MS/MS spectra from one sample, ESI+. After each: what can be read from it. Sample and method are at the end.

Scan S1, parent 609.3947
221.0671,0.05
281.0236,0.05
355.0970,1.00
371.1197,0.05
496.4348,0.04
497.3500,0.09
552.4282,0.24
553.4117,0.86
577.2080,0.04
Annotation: Ion formula probably C38H56O4P+. What was isolated is the M+2 isotope of that ion. RT = 58.9 min

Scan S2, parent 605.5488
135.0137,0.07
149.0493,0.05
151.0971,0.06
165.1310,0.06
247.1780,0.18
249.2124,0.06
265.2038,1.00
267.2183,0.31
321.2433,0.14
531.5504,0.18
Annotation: Ion formula probably C39H73O4+. This scan alone may not settle the call. Much of the strong signal is not assigned to this ion. RT = 58.9 min

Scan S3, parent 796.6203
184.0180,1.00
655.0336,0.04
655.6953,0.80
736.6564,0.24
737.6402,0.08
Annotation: Ion formula probably C46H87NO7P+. This scan alone may not settle the call. Much of the strong signal is not assigned to this ion. RT = 58.9 min

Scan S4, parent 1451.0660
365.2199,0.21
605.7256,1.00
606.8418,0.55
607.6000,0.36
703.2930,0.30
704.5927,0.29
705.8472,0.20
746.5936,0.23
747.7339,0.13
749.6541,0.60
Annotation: Ion formula probably C79H154NO17P2+. Much of the strong signal is not assigned to this ion. RT = 59.0 min

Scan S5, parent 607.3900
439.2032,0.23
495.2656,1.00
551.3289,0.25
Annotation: Likely formula C38H55O4P ([M+H]+, ion C38H56O4P+). Class: Organic phosphoric acids and derivatives. Confidence 0.87. RT = 59.1 min.
Chance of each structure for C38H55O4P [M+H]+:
CC(C)(C)c1ccc(OP(=O)(Oc2ccc(C(C)(C)C)cc2C(C)(C)C)Oc2ccc(C(C)(C)C)cc2C(C)(C)C)cc1 (in silico) 0.16
(2-tert-butylphenyl) bis(2,4-ditert-butylphenyl) phosphate, CC(C)(C)c1ccc(OP(=O)(Oc2ccccc2C(C)(C)C)Oc2ccc(C(C)(C)C)cc2C(C)(C)C)c(C(C)(C)C)c1 0.04
not listed 0.80
Peak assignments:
m/z 551.3289 C34H48O4P+
m/z 495.2656 C30H40O4P+
m/z 439.2032 C26H32O4P+

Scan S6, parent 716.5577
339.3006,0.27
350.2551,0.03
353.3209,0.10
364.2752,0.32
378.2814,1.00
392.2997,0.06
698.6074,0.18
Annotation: Ion formula C40H79NO7P+; adduct and structure open. This scan alone may not settle the call. RT = 59.1 min

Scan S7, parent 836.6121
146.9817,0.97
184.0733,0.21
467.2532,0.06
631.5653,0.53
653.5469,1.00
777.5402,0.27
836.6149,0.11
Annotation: Likely formula C46H88NO8P ([M+Na]+, ion C46H88NNaO8P+). Class: Glycerophospholipids. This scan alone may not settle the call. Confidence 0.82. RT = 59.2 min.
Peak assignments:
m/z 836.6149 C46H88NNaO8P+ precursor
m/z 777.5402 C43H79NaO8P+
m/z 467.2532 C23H41NaO6P+
m/z 146.9817 C2H5NaO4P+

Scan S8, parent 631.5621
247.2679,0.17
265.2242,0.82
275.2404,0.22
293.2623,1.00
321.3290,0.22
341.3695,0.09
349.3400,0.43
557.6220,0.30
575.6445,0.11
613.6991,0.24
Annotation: Ion formula probably C41H75O4+. This scan alone may not settle the call. Much of the strong signal is not assigned to this ion. RT = 59.2 min

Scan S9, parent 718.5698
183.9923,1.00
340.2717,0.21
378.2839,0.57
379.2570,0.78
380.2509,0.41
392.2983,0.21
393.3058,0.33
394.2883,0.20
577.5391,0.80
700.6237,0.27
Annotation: Ion formula probably C40H81NO7P+. This scan alone may not settle the call. RT = 59.4 min

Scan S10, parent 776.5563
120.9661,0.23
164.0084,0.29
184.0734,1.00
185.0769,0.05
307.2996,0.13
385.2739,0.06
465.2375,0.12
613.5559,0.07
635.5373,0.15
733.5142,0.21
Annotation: Ion formula probably C43H80NNaO7P+. Confidence 0.54. RT = 59.4 min.
Peak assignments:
m/z 733.5142 C41H75NaO7P+
m/z 613.5559 C41H73O3+
m/z 465.2375 C23H39NaO6P+
m/z 385.2739 C25H37O3+
m/z 307.2996 C21H39O+
m/z 164.0084 C2H8NNaO4P+

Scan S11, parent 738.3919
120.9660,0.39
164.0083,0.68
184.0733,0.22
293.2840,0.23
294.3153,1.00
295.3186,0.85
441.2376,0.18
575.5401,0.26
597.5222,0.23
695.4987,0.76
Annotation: Unknown. RT = 59.5 min

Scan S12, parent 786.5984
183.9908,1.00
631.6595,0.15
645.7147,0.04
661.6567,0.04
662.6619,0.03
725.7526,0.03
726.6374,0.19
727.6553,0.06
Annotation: Ion formula probably C44H85NO8P+. RT = 59.6 min

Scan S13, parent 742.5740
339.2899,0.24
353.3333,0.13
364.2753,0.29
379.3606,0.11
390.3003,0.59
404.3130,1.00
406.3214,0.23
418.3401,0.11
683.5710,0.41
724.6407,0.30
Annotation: Ion formula probably C42H81NO7P+. Class: Glycerophospholipids. Confidence 0.80. RT = 59.6 min.
Peak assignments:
m/z 683.5710 C41H80O5P+
m/z 390.3003 C24H40NO3+
m/z 339.2899 C21H39O3+

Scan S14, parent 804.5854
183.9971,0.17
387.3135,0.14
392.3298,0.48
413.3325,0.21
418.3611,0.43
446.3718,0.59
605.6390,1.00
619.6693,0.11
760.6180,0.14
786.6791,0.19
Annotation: Ion formula C47H83NO7P+; adduct and structure open. This scan alone may not settle the call. RT = 59.7 min

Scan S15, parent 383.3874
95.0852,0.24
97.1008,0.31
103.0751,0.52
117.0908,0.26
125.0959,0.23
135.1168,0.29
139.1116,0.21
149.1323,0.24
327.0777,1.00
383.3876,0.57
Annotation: Likely formula C25H50O2 ([M+H]+, ion C25H51O2+). Class: Fatty Acyls. Confidence 0.87. RT = 59.7 min.
Chance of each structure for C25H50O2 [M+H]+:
Methyl tetracosanoate, CCCCCCCCCCCCCCCCCCCCCCCC(=O)OC 0.38
not listed 0.62
Peak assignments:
m/z 383.3876 C25H51O2+ precursor
m/z 149.1323 C11H17+
m/z 139.1116 C9H15O+
m/z 135.1168 C10H15+
m/z 125.0959 C8H13O+
m/z 117.0908 C6H13O2+
m/z 103.0751 C5H11O2+
m/z 97.1008 C7H13+
m/z 95.0852 C7H11+

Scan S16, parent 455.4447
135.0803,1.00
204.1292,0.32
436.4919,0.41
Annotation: Ion formula probably C29H59O3+. This scan alone may not settle the call. RT = 59.7 min

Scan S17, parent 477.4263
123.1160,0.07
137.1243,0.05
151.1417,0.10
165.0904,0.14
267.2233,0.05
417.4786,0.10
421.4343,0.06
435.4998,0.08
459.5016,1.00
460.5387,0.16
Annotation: Ion formula probably C29H58NaO3+. This ion alone may not settle the call. RT = 59.7 min

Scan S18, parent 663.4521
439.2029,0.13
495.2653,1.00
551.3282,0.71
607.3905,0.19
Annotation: [M+H]+ of C42H63O4P; probably Tris(2,4-di-tert-butylphenyl)phosphate, CC(C)(C)c1ccc(OP(=O)(Oc2ccc(C(C)(C)C)cc2C(C)(C)C)Oc2ccc(C(C)(C)C)cc2C(C)(C)C)c(C(C)(C)C)c1 or a near isomer. Confidence 0.75. RT = 59.8 min.
Chance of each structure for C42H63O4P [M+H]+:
Tris(2,4-di-tert-butylphenyl)phosphate, CC(C)(C)c1ccc(OP(=O)(Oc2ccc(C(C)(C)C)cc2C(C)(C)C)Oc2ccc(C(C)(C)C)cc2C(C)(C)C)c(C(C)(C)C)c1 0.40
tris(3,5-ditert-butylphenyl) phosphate, CC(C)(C)c1cc(OP(=O)(Oc2cc(C(C)(C)C)cc(C(C)(C)C)c2)Oc2cc(C(C)(C)C)cc(C(C)(C)C)c2)cc(C(C)(C)C)c1 0.04
not listed 0.56
Peak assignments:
m/z 607.3905 C38H56O4P+
m/z 551.3282 C34H48O4P+
m/z 495.2653 C30H40O4P+
m/z 439.2029 C26H32O4P+

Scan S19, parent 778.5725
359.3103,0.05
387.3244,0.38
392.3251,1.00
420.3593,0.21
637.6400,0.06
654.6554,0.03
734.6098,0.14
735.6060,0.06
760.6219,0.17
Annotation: Ion formula C45H81NO7P+; adduct and structure open. This scan alone may not settle the call. RT = 59.8 min

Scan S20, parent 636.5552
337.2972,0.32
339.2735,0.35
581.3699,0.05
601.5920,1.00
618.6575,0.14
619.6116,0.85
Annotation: Ion formula probably C39H74NO5+. This scan alone may not settle the call. Much of the strong signal is not assigned to this ion. RT = 59.8 min

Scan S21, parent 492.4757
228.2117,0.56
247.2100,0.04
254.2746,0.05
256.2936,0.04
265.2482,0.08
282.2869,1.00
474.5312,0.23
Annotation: Ion formula C32H62NO2+; adduct and structure open. This scan alone may not settle the call. Much of the strong signal is not assigned to this ion. RT = 59.8 min

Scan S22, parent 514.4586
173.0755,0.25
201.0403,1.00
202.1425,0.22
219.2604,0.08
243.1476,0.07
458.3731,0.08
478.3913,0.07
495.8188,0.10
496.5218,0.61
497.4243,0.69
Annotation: Ion formula C32H61NNaO2+; adduct and structure open. This ion alone may not settle the call. RT = 59.9 min

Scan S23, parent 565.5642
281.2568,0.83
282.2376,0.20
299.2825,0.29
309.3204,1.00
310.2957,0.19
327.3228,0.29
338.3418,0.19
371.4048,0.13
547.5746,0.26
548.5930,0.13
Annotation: Ion formula C36H73N2O2+; adduct and structure open. This scan alone may not settle the call. RT = 59.9 min

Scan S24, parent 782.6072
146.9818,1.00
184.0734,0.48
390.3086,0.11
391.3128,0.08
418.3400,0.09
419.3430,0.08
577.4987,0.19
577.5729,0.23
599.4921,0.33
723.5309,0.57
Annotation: Ion formula probably C45H85NO7P+. This scan alone may not settle the call. Confidence 0.63. RT = 60.0 min.
Peak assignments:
m/z 723.5309 C42H76O7P+
m/z 599.4921 C38H65NO4+•
m/z 184.0734 C5H15NO4P+

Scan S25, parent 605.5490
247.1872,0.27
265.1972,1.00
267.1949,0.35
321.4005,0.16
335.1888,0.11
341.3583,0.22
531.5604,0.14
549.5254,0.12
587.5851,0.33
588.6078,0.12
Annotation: Ion formula probably C39H73O4+. RT = 60.1 min

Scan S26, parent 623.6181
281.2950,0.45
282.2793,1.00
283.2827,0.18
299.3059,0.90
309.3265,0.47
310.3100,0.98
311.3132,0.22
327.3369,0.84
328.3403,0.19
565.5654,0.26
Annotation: Ion formula probably C38H79N4O2+. This scan alone may not settle the call. Confidence 0.72. RT = 60.1 min.
Chance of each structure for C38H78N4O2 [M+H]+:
CCCCCCCCCCCCCCCC(=O)NCCNCCNCCNC(=O)CCCCCCCCCCCCCCC 0.27
not listed 0.73
Peak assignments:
m/z 565.5654 C36H73N2O2+
m/z 327.3369 C20H43N2O+
m/z 310.3100 C20H40NO+
m/z 309.3265 C20H41N2+
m/z 299.3059 C18H39N2O+
m/z 282.2793 C18H36NO+
m/z 281.2950 C18H37N2+

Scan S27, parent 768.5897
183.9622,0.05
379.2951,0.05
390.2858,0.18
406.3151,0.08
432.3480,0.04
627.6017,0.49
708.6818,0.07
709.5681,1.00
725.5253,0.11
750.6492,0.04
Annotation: Ion formula probably C44H83NO7P+. This scan alone may not settle the call. Much of the strong signal is not assigned to this ion. RT = 60.2 min

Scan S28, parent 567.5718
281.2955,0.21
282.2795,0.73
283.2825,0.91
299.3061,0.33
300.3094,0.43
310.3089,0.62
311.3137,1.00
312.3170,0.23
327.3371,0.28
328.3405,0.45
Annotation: Ion formula C36H73N2O2+; adduct and structure open. What was isolated is the M+2 isotope of that ion. RT = 60.2 min

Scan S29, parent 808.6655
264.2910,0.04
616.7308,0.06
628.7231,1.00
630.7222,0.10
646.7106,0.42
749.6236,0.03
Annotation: Ion formula C48H90NO8+; adduct and structure open. This scan alone may not settle the call. Much of the strong signal is not assigned to this ion. RT = 60.3 min

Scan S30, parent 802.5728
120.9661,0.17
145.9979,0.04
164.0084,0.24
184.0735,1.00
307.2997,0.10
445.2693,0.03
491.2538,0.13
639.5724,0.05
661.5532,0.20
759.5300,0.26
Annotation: Ion formula probably C45H82NNaO7P+. Class: Glycerophospholipids. Confidence 0.88. RT = 60.4 min.
Peak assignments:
m/z 759.5300 C43H77NaO7P+
m/z 639.5724 C43H75O3+
m/z 491.2538 C25H41NaO6P+
m/z 307.2997 C21H39O+
m/z 164.0084 C2H8NNaO4P+

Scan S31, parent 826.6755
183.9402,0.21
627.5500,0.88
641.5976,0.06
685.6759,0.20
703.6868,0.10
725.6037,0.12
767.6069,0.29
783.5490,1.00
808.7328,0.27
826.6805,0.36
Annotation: Ion formula probably C48H92NO9+. This scan alone may not settle the call. RT = 60.4 min

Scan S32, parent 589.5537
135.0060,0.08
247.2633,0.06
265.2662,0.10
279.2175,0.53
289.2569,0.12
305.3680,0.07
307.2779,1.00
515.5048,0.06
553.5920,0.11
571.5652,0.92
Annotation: Ion formula C39H73O3+; adduct and structure open. This scan alone may not settle the call. RT = 60.5 min

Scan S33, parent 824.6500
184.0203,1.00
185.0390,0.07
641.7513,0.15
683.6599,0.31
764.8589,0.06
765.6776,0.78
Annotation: Ion formula probably C48H91NO7P+. RT = 60.5 min

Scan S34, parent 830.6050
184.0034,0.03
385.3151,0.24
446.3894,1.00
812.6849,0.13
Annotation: Ion formula C49H85NO7P+; adduct and structure open. Class: Glycerophospholipids. This scan alone may not settle the call. Confidence 0.97. RT = 60.6 min

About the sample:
Source: Homo sapiens
Acquired on: LTQ Orbitrap Velos
Run details: material: Calu-3 2B4 cells; treatment: MERS-CoV delta16 mutant infection; time: 18 hours; method: lipidomics, positive mode
Dataset: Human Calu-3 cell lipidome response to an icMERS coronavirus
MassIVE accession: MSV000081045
